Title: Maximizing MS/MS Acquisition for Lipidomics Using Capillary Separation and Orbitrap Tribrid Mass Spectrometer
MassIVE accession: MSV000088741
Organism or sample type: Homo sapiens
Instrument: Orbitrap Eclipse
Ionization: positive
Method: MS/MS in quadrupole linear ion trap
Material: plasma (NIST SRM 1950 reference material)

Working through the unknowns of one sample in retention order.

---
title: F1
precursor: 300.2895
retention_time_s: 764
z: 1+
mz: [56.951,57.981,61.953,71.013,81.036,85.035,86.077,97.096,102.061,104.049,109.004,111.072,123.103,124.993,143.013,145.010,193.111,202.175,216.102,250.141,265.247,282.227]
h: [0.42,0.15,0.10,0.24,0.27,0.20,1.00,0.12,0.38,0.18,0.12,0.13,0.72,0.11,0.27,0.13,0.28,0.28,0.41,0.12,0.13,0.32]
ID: Tentative composition C18H38NO2+.

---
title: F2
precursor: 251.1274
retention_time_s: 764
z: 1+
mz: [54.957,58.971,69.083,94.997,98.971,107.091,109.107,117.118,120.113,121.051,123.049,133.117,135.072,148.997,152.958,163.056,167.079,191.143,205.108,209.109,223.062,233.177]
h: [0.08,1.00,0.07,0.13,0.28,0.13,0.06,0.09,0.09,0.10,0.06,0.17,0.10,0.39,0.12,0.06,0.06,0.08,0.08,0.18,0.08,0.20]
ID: Tentative composition C14H19O4+. This scan alone may not settle the call. Some main peaks are unassigned, so the spectrum may be mixed.

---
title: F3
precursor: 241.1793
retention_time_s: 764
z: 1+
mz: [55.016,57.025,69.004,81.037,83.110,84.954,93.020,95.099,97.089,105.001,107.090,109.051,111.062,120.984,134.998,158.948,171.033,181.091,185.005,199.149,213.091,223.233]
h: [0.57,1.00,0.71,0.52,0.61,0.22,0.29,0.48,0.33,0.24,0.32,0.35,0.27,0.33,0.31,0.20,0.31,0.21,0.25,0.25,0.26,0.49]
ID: No formula scored well. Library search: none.

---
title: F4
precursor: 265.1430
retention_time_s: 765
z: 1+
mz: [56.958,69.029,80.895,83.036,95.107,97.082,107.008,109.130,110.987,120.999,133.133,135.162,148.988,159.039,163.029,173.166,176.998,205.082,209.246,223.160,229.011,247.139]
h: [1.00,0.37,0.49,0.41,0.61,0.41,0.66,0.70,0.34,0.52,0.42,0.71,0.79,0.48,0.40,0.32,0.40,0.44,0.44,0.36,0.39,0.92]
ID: No formula scored well. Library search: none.

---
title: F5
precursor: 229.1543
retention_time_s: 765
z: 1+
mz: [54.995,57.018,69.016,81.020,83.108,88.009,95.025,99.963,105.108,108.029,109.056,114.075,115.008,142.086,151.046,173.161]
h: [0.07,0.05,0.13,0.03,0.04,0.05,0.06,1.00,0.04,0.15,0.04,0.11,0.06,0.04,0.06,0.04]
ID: Tentative composition C11H21N2O3+. This scan alone may not settle the call. Some main peaks are unassigned, so the spectrum may be mixed.

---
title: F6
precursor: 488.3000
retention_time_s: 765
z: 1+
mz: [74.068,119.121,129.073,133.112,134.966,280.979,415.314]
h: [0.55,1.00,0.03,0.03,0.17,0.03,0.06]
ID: Tentative composition C28H42NO6+. This scan alone may not settle the call. Some main peaks are unassigned, so the spectrum may be mixed.

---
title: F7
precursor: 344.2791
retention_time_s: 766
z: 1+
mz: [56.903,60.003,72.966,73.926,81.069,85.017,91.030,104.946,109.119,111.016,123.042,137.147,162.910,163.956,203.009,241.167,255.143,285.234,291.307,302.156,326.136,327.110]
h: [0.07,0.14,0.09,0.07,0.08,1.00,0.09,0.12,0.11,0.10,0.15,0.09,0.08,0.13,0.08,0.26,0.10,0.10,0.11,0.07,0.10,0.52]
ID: Tentative composition C19H38NO4+.

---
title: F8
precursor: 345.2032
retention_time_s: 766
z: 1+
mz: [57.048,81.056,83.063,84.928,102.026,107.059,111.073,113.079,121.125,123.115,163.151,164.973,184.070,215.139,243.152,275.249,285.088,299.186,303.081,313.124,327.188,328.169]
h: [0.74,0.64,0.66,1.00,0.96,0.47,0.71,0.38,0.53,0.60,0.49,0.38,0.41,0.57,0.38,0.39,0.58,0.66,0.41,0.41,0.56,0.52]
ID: No formula scored well. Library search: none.

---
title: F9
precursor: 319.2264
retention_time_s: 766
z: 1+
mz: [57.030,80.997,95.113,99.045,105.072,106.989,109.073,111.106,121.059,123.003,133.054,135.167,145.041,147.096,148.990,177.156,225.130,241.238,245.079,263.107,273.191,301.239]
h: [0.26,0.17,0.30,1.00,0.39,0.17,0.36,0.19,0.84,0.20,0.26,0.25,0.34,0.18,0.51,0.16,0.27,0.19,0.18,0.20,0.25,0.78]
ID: Tentative composition C20H31O3+. This scan alone may not settle the call.

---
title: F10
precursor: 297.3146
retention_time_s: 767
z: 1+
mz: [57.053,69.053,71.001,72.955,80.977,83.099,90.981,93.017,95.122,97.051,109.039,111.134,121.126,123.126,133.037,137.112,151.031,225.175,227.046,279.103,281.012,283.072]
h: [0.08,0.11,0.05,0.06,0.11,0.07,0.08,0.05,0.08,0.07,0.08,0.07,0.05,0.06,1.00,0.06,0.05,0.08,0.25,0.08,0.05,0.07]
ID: No formula scored well. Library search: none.

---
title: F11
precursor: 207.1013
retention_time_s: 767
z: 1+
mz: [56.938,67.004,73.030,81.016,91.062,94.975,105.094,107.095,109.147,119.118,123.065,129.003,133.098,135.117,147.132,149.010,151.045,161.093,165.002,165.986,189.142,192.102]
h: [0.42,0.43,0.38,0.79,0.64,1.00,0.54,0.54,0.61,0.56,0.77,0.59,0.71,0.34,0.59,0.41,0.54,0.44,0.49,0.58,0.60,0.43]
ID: No formula scored well. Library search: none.

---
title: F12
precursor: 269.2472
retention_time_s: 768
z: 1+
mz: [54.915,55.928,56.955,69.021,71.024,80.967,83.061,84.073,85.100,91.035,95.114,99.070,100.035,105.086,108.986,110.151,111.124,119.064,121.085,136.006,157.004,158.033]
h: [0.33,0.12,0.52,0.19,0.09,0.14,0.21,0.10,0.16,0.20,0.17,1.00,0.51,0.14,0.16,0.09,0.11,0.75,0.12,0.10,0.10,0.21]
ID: No formula scored well. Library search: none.

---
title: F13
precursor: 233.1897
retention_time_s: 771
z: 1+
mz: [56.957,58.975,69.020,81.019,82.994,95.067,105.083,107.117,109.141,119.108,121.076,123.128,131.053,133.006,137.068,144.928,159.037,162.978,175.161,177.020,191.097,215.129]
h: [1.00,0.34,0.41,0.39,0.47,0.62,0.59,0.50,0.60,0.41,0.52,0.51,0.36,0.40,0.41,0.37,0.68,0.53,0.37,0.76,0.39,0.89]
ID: No formula scored well. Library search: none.

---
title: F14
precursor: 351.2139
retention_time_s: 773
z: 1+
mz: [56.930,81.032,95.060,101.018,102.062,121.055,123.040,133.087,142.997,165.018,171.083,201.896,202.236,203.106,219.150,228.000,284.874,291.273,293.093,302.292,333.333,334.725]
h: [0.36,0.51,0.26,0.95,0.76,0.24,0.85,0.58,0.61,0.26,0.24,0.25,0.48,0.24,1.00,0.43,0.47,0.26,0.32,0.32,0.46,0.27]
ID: No formula scored well. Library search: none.

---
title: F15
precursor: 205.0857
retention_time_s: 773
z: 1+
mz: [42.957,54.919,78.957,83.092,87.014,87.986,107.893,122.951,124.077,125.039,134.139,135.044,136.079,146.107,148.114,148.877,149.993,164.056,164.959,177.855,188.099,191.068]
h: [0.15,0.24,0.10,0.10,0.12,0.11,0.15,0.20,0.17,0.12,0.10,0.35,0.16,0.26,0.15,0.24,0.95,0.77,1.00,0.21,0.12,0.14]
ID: No formula scored well. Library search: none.

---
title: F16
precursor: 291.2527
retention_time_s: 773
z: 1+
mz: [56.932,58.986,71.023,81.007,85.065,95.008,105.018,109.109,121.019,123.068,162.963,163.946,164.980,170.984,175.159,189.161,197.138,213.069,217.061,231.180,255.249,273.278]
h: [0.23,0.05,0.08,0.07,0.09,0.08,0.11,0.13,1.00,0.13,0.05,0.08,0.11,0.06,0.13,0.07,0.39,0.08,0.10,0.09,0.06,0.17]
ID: No formula scored well. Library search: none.

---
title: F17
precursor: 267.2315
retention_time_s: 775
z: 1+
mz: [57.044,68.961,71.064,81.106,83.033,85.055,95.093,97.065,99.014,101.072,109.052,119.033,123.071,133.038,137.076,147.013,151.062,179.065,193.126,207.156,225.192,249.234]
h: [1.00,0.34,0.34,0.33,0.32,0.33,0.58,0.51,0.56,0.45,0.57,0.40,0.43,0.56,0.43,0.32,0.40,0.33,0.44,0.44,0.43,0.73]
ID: No formula scored well. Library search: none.

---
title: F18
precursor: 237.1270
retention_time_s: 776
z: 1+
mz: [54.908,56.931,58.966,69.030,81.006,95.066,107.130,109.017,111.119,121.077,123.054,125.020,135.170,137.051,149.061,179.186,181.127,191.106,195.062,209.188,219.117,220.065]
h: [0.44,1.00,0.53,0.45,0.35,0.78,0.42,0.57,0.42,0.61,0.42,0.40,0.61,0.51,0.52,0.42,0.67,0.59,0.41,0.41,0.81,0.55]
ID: Mass differences fit H2O to 219.117. No formula scored well. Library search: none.

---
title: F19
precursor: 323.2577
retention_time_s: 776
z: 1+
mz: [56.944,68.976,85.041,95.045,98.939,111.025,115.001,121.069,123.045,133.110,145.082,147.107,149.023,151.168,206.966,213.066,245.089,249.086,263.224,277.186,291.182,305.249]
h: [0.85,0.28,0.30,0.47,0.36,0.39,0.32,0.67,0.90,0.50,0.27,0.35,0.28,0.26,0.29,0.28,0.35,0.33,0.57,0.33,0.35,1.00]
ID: Tentative composition C20H35O3+.

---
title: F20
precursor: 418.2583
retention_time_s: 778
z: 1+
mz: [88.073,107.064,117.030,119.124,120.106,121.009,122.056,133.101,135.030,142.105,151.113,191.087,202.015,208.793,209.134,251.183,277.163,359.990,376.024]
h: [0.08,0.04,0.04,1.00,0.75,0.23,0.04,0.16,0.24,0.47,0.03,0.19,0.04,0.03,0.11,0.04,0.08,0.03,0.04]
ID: No formula scored well. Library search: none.

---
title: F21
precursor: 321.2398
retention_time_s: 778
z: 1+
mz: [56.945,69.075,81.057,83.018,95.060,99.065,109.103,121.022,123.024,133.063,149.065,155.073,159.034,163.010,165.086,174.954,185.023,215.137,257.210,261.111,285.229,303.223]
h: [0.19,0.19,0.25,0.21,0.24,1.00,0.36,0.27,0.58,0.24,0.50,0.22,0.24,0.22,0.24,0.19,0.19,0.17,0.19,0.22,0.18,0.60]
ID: No formula scored well. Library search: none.

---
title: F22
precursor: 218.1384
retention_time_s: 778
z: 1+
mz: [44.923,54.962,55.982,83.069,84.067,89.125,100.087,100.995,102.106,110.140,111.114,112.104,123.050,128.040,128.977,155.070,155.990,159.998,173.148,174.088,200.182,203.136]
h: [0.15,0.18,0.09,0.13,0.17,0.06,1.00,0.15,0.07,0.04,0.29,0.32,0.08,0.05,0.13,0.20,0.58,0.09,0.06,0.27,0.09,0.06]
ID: Tentative composition C10H20NO4+.
